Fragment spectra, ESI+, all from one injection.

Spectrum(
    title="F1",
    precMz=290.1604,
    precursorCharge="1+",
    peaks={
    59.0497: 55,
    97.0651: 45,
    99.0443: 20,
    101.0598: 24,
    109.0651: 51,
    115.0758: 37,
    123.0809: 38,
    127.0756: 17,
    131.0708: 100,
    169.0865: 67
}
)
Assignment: Ion C13H24NO6+, likely [M+NH4]+ of C13H20O6; structure open. Confidence 0.85. RT 2.6 min.
Annotated peaks: 59.0497 C3H7O+ | 97.0651 C6H9O+ | 99.0443 C5H7O2+ | 101.0598 C5H9O2+ | 109.0651 C7H9O+ | 115.0758 C6H11O2+ | 127.0756 C7H11O2+ | 131.0708 C6H11O3+ | 169.0865 C9H13O3+

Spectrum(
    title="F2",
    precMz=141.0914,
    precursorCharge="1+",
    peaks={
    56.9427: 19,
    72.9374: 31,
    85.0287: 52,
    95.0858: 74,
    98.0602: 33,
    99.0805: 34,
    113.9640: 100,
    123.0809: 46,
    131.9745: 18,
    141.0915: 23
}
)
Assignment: Precursor loses C2H2O to 99.0805, CH2O2 to 95.0858, C4H8 to 85.0287. Low-mass fragments fit 99.0805 C6H11O+, 98.0602 C5H8NO+, 95.0858 C7H11+, 85.0287 C4H5O2+. No confident formula. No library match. RT 2.7 min.

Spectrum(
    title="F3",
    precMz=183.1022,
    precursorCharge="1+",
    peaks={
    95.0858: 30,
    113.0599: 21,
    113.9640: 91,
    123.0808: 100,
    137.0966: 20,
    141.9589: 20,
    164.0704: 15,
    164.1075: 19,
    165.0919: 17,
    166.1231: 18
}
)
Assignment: Ion C10H15O3+, likely [M+H]+ of C10H14O3; structure open. Confidence 0.79. RT 2.7 min.
Annotated peaks: 95.0858 C7H11+ (loss of C3H4O3) | 113.0599 C6H9O2+ (loss of C4H6O) | 137.0966 C9H13O+ (loss of CH2O2) | 165.0919 C10H13O2+ (loss of H2O)

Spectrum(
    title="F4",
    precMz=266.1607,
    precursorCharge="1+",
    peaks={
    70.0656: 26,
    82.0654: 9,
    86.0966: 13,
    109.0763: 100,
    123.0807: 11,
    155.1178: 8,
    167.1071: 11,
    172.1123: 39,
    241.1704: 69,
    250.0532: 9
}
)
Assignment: Composition C11H24NO6+; not identified further. This scan alone may not settle the call. Some main peaks are unassigned, so the spectrum may be mixed. RT 2.7 min.

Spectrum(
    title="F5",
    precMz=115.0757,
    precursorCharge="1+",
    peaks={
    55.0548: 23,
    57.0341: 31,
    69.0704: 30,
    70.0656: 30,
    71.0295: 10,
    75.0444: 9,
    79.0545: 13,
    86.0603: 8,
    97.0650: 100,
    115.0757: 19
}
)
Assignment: Precursor loses H2O to 97.0650, 2 H2O to 79.0545, CH2O2 to 69.0704, C2H4O2 to 55.0548. Low-mass fragments fit 97.0650 C6H9O+, 86.0603 C4H8NO+, 75.0444 C3H7O2+, 70.0656 C4H8N+, 69.0704 C5H9+, 57.0341 C3H5O+, 55.0548 C4H7+. No confident formula. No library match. RT 2.6 min.

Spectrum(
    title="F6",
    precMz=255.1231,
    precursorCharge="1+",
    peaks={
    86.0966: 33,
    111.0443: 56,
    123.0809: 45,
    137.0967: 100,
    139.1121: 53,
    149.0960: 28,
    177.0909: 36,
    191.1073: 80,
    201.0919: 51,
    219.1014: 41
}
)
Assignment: Precursor loses 2 H2O to 219.1014, 3 H2O to 201.0919, CH2O2 + H2O to 191.1073. Low-mass fragments fit 149.0960 C10H13O+, 139.1121 C9H15O+, 137.0967 C9H13O+, 111.0443 C6H7O2+, 86.0966 C5H12N+. No confident formula. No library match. RT 2.7 min.

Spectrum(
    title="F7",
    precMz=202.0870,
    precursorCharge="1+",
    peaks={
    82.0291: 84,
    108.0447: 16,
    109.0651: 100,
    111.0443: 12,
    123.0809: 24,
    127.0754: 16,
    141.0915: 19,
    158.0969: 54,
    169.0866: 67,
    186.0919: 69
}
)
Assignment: Precursor loses CO2 to 158.0969. Tentative formulas, best first: C12H12NO2+ 0.56. Under C12H12NO2+: fragments: 158.0969 C11H12N+, 111.0443 C6H7O2+, 109.0651 C7H9O+, 108.0447 C6H6NO+, 82.0291 C4H4NO+. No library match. RT 2.6 min.

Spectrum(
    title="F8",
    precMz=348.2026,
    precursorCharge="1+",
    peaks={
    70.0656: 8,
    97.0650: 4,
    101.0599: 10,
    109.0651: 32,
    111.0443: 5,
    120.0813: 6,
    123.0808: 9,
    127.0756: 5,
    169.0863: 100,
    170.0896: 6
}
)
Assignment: Ion C16H30NO7+, likely [M+NH4]+ of C16H26O7; structure open. Confidence 0.80. RT 2.5 min.
Annotated peaks: 97.0650 C6H9O+ | 101.0599 C5H9O2+ | 109.0651 C7H9O+ | 111.0443 C6H7O2+ | 127.0756 C7H11O2+ | 169.0863 C9H13O3+

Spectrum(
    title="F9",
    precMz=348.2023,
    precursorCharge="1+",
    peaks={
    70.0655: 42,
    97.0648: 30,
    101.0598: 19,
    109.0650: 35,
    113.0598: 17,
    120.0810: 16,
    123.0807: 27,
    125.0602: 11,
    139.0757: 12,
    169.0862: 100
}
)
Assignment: Tentative composition C16H30NO7+. Confidence 0.88. RT 2.8 min.
Annotated peaks: 97.0648 C6H9O+ | 101.0598 C5H9O2+ | 109.0650 C7H9O+ | 113.0598 C6H9O2+ | 125.0602 C7H9O2+ | 139.0757 C8H11O2+ | 169.0862 C9H13O3+

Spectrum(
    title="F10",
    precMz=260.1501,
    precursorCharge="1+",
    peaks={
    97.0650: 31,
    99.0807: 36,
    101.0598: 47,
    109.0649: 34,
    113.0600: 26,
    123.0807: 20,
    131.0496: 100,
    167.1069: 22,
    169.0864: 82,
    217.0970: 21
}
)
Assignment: Ion C12H22NO5+, likely [M+NH4]+ of C12H18O5; structure open. Confidence 0.79. RT 2.7 min.
Annotated peaks: 97.0650 C6H9O+ | 99.0807 C6H11O+ | 101.0598 C5H9O2+ | 109.0649 C7H9O+ | 113.0600 C6H9O2+ | 131.0496 C9H7O+ | 167.1069 C10H15O2+ (loss of C2H7NO3) | 169.0864 C9H13O3+ (loss of C3H9NO2)

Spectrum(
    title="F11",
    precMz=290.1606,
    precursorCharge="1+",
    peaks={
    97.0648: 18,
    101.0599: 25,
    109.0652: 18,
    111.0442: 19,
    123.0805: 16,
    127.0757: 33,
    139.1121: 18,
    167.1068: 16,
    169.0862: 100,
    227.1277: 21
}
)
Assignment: Ion C13H24NO6+, likely [M+NH4]+ of C13H20O6; structure open. Confidence 0.89. RT 2.7 min.
Annotated peaks: 97.0648 C6H9O+ | 101.0599 C5H9O2+ | 109.0652 C7H9O+ | 111.0442 C6H7O2+ | 127.0757 C7H11O2+ | 139.1121 C9H15O+ | 167.1068 C10H15O2+ | 169.0862 C9H13O3+ | 227.1277 C12H19O4+ (loss of CH5NO2)
Chance of each structure for C13H20O6 [M+NH4]+: 6,8-dioxotridecanedioic acid, O=C(O)CCCCC(=O)CC(=O)CCCCC(=O)O, p=0.05 | CCC1CC(=O)OC(C)CC(=O)OC(C)CC(=O)O1, p=0.03 | CC(C)(CC(=O)CC(=O)CC(C)(C)C(=O)O)C(=O)O (in silico), p=0.03 | not listed, p=0.89

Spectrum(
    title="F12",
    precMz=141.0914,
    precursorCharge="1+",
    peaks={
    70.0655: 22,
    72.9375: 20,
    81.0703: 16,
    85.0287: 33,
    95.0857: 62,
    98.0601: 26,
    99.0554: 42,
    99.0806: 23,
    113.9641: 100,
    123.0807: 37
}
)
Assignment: Precursor loses C2H2O to 99.0806, CH2O2 to 95.0857, C4H8 to 85.0287, C2H4O2 to 81.0703. Low-mass fragments fit 99.0806 C6H11O+, 99.0554 C4H7N2O+, 98.0601 C5H8NO+, 95.0857 C7H11+, 85.0287 C4H5O2+, 81.0703 C6H9+, 70.0655 C4H8N+. No confident formula. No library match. RT 2.5 min.

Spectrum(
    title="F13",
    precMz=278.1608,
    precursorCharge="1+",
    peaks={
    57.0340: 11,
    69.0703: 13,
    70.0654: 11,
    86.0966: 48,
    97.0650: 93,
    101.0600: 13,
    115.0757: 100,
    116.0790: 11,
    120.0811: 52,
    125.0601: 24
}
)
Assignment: Composition C12H24NO6+; not identified further. This scan alone may not settle the call. Confidence 0.91. RT 2.6 min.
Annotated peaks: 57.0340 C3H5O+ | 69.0703 C5H9+ | 97.0650 C6H9O+ | 101.0600 C5H9O2+ | 115.0757 C6H11O2+ | 125.0601 C7H9O2+

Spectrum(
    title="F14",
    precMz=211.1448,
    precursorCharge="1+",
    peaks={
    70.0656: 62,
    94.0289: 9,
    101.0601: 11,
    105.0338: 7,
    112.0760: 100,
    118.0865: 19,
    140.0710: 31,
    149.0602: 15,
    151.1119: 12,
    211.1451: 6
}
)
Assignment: Ion C11H19N2O2+, likely [M+H]+ of C11H18N2O2; structure open. Confidence 0.86. RT 2.6 min.
Annotated peaks: 70.0656 C4H8N+ | 94.0289 C5H4NO+ | 101.0601 C5H9O2+ | 105.0338 C7H5O+ | 112.0760 C6H10NO+ (loss of C5H9NO) | 118.0865 C5H12NO2+ (loss of C6H7N) | 140.0710 C7H10NO2+ (loss of C4H9N) | 151.1119 C10H15O+ (loss of CH4N2O) | 211.1451 precursor

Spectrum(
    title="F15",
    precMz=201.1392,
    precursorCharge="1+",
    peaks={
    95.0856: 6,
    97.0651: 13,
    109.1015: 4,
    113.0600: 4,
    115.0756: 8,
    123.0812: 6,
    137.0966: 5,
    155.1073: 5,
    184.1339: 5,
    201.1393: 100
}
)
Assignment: Tentative composition C13H17N2+. This scan alone may not settle the call. RT 2.6 min.

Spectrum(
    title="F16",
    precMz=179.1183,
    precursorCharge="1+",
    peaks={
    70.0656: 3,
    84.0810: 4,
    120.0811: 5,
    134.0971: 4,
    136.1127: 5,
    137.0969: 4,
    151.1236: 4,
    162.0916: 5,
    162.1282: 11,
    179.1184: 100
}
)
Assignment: Composition C10H15N2O+; not identified further. Confidence 0.98. RT 2.6 min.
Annotated peaks: 70.0656 C4H8N+ | 84.0810 C5H10N+ (loss of C5H5NO) | 120.0811 C8H10N+ (loss of C2H5NO) | 134.0971 C9H12N+ (loss of CH3NO) | 136.1127 C9H14N+ (loss of HNCO) | 137.0969 C9H13O+ (loss of CH2N2) | 151.1236 C9H15N2+ (loss of CO) | 162.0916 C10H12NO+ (loss of NH3) | 179.1184 precursor

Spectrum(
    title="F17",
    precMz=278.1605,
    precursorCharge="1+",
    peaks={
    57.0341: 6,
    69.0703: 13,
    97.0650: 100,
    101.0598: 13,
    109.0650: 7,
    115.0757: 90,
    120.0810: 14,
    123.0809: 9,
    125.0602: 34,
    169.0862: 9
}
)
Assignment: Ion C12H24NO6+, likely [M+NH4]+ of C12H20O6; structure open. This scan alone may not settle the call. Confidence 0.84. RT 2.7 min.
Annotated peaks: 57.0341 C3H5O+ | 69.0703 C5H9+ | 97.0650 C6H9O+ | 101.0598 C5H9O2+ | 109.0650 C7H9O+ | 115.0757 C6H11O2+ | 125.0602 C7H9O2+ | 169.0862 C9H13O3+

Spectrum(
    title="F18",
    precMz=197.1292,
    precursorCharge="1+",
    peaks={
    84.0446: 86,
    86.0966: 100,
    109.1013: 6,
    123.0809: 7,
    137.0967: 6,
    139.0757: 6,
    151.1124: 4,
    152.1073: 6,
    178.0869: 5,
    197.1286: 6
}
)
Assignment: Tentative composition C10H17N2O2+. This scan alone may not settle the call. Confidence 0.89. RT 2.8 min.
Annotated peaks: 84.0446 C4H6NO+ | 86.0966 C5H12N+ | 109.1013 C8H13+ (loss of C2H4N2O2) | 137.0967 C9H13O+ (loss of CH4N2O) | 139.0757 C8H11O2+ (loss of C2H6N2) | 152.1073 C9H14NO+ (loss of CH3NO) | 197.1286 precursor
Chance of each structure for C10H16N2O2 [M+H]+: Fasoracetam, O=C1CCC(C(=O)N2CCCCC2)N1, p=0.10 | not listed, p=0.90

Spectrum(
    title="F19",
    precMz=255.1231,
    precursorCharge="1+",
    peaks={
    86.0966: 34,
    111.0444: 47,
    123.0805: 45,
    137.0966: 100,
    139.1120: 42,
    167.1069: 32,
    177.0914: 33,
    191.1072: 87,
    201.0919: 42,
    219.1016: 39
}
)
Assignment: Precursor loses 2 H2O to 219.1016, 3 H2O to 201.0919, CH2O2 + H2O to 191.1072. Low-mass fragments fit 139.1120 C9H15O+, 137.0966 C9H13O+, 111.0444 C6H7O2+, 86.0966 C5H12N+. No confident formula. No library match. RT 2.8 min.

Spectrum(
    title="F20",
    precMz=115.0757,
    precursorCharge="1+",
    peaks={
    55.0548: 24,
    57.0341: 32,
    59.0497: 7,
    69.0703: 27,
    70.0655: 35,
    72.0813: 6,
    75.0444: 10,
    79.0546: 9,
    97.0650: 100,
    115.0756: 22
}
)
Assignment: Precursor loses H2O to 97.0650, CH2O2 to 69.0703, C2H4O2 to 55.0548. Low-mass fragments fit 97.0650 C6H9O+, 75.0444 C3H7O2+, 70.0655 C4H8N+, 69.0703 C5H9+, 59.0497 C3H7O+, 57.0341 C3H5O+, 55.0548 C4H7+. No confident formula. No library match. RT 2.7 min.

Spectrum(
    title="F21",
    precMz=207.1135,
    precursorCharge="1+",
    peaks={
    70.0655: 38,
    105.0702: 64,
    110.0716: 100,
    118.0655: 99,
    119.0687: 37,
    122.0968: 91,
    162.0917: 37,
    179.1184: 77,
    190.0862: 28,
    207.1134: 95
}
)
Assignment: Ion C11H15N2O2+, likely [M+H]+ of C11H14N2O2; structure open. Confidence 0.84. RT 2.5 min.
Annotated peaks: 70.0655 C4H8N+ | 105.0702 C8H9+ | 118.0655 C8H8N+ (loss of C3H7NO2) | 122.0968 C8H12N+ (loss of C3H3NO2) | 162.0917 C10H12NO+ (loss of CH3NO) | 179.1184 C10H15N2O+ (loss of CO) | 190.0862 C11H12NO2+ (loss of NH3) | 207.1134 precursor

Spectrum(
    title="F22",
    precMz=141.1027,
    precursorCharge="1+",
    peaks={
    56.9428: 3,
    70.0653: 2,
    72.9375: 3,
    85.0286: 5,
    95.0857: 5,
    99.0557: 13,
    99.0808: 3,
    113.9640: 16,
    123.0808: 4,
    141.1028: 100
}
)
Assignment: Ion C7H13N2O+, likely [M+H]+ of C7H12N2O; structure open. RT 2.5 min.

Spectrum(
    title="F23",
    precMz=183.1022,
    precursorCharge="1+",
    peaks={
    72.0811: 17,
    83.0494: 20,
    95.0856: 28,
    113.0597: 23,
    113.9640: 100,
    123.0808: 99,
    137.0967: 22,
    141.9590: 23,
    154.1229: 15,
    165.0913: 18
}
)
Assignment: Ion C10H15O3+, likely [M+H]+ of C10H14O3; structure open. Confidence 0.78. RT 2.6 min.
Annotated peaks: 83.0494 C5H7O+ | 95.0856 C7H11+ (loss of C3H4O3) | 113.0597 C6H9O2+ (loss of C4H6O) | 137.0967 C9H13O+ (loss of CH2O2) | 165.0913 C10H13O2+ (loss of H2O)

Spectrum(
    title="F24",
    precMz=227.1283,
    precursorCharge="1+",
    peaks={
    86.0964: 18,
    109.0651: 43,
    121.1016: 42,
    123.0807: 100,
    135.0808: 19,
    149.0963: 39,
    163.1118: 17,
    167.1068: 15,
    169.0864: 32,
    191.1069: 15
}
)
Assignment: Precursor loses 2 H2O to 191.1069, C2H4O2 to 167.1068, CH2O2 + H2O to 163.1118. Low-mass fragments fit 163.1118 C11H15O+, 149.0963 C10H13O+, 135.0808 C9H11O+, 121.1016 C9H13+, 109.0651 C7H9O+, 86.0964 C5H12N+. No confident formula. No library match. RT 2.8 min.

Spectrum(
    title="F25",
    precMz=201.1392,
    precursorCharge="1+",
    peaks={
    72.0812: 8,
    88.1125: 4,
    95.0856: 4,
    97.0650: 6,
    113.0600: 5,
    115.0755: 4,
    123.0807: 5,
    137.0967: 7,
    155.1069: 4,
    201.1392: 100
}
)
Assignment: Tentative composition C13H17N2+. This scan alone may not settle the call. RT 2.6 min.

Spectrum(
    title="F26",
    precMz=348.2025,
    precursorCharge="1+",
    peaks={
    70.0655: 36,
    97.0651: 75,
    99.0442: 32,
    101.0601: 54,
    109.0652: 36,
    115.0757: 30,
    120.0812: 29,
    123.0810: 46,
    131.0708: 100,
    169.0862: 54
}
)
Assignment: Tentative composition C16H30NO7+. Confidence 0.89. RT 2.6 min.
Annotated peaks: 97.0651 C6H9O+ | 99.0442 C5H7O2+ | 101.0601 C5H9O2+ | 109.0652 C7H9O+ | 115.0757 C6H11O2+ | 131.0708 C6H11O3+ | 169.0862 C9H13O3+

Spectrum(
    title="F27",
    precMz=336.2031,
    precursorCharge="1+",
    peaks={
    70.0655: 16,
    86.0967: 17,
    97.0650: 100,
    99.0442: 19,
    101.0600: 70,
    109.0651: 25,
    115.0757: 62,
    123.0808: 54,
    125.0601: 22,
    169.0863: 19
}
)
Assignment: Ion C15H30NO7+, likely [M+NH4]+ of C15H26O7; structure open. Confidence 0.87. RT 2.7 min.
Annotated peaks: 97.0650 C6H9O+ | 99.0442 C5H7O2+ | 101.0600 C5H9O2+ | 109.0651 C7H9O+ | 115.0757 C6H11O2+ | 125.0601 C7H9O2+ | 169.0863 C9H13O3+

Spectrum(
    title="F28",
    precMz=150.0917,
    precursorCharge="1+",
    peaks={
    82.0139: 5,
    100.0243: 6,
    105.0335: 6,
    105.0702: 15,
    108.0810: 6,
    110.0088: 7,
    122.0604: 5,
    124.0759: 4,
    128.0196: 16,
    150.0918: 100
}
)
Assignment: Composition C9H12NO+; not identified further. Confidence 0.97. RT 2.7 min.
Annotated peaks: 105.0335 C7H5O+ (loss of C2H7N) | 105.0702 C8H9+ (loss of CH3NO) | 108.0810 C7H10N+ (loss of C2H2O) | 122.0604 C7H8NO+ (loss of C2H4) | 124.0759 C7H10NO+ (loss of C2H2) | 150.0918 precursor

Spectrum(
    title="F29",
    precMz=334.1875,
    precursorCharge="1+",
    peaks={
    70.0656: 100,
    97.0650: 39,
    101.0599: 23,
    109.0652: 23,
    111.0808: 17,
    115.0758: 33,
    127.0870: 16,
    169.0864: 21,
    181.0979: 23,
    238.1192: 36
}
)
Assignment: Tentative composition C15H28NO7+. This scan alone may not settle the call. Confidence 0.90. RT 2.6 min.
Annotated peaks: 97.0650 C6H9O+ | 101.0599 C5H9O2+ | 109.0652 C7H9O+ | 111.0808 C7H11O+ | 115.0758 C6H11O2+ | 169.0864 C9H13O3+

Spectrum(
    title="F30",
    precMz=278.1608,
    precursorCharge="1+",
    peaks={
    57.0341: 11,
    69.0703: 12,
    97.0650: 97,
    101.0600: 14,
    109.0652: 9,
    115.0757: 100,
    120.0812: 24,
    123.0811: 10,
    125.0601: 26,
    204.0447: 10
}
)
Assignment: Tentative composition C12H24NO6+. This scan alone may not settle the call. Confidence 0.73. RT 2.5 min.
Annotated peaks: 57.0341 C3H5O+ | 69.0703 C5H9+ | 97.0650 C6H9O+ | 101.0600 C5H9O2+ | 109.0652 C7H9O+ | 115.0757 C6H11O2+ | 125.0601 C7H9O2+

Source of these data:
Organism: Homo sapiens
MS platform: Q Exactive
Run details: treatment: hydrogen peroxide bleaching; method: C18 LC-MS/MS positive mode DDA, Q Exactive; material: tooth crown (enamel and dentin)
Title: phase 3 300 human teeth samples
